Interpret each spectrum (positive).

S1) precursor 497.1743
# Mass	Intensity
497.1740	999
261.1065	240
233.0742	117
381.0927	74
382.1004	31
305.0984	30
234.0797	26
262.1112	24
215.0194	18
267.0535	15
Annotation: Tentative composition C25H30NaO9+. This scan alone may not settle the call. Retention time: 5.6 min.

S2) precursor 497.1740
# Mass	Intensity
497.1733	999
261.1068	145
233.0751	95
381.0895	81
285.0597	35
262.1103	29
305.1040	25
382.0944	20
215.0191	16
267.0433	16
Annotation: Tentative composition C25H30NaO9+. This scan alone may not settle the call. Retention time: 5.6 min.

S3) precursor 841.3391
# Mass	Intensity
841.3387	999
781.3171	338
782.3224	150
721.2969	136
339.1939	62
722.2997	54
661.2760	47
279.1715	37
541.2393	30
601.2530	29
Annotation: Precursor loses C2H4O2 to 781.3171, C6H12O6 to 661.2760. Retention time: 5.7 min.

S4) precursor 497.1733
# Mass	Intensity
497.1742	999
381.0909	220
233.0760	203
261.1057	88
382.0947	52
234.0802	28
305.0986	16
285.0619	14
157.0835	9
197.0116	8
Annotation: Tentative composition C25H30NaO9+. This scan alone may not settle the call. Retention time: 5.6 min.

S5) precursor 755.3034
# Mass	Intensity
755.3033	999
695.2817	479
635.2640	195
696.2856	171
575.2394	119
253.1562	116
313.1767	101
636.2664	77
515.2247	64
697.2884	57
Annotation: Tentative composition C34H52NaO17+. Confidence 0.67. Retention time: 5.5 min.
Annotated peaks: 755.3033 = C34H52NaO17+ precursor; 695.2817 = C32H48NaO15+ loss of C2H4O2; 575.2394 = C26H39O14+; 515.2247 = C26H36NaO9+

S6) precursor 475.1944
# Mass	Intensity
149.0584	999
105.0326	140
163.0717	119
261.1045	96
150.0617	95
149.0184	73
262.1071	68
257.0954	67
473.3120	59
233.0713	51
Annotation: Tentative composition C25H31O9+. Another ion of the same compound would help confirm this. Confidence 0.61. Retention time: 5.7 min.
Annotated peaks: 257.0954 = C19H13O+; 149.0584 = C9H9O2+; 105.0326 = C7H5O+

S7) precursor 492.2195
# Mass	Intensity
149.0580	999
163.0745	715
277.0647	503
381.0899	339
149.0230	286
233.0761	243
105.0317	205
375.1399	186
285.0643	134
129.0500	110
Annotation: Tentative composition C25H34NO9+. Another ion of the same compound would help confirm this. Some main peaks are unassigned, so the spectrum may be mixed. Retention time: 5.7 min.

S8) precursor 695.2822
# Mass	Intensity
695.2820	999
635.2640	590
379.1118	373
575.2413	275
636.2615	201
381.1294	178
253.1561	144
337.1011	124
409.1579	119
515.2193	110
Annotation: Tentative composition C32H48NaO15+. This scan alone may not settle the call. Confidence 0.59. Retention time: 5.6 min.
Annotated peaks: 695.2820 = C32H48NaO15+ precursor; 635.2640 = C30H44NaO13+ loss of C2H4O2; 515.2193 = C24H35O12+; 409.1579 = C13H29O14+

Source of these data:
Sample origin: Homo sapiens
MS platform: maXis
Preparation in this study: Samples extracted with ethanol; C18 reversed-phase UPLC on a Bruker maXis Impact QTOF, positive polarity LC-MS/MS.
Material: skin swab
Method: C18 RP-UPLC maXis Impact positive mode
Clinical group: healthy late preterm infant
Repository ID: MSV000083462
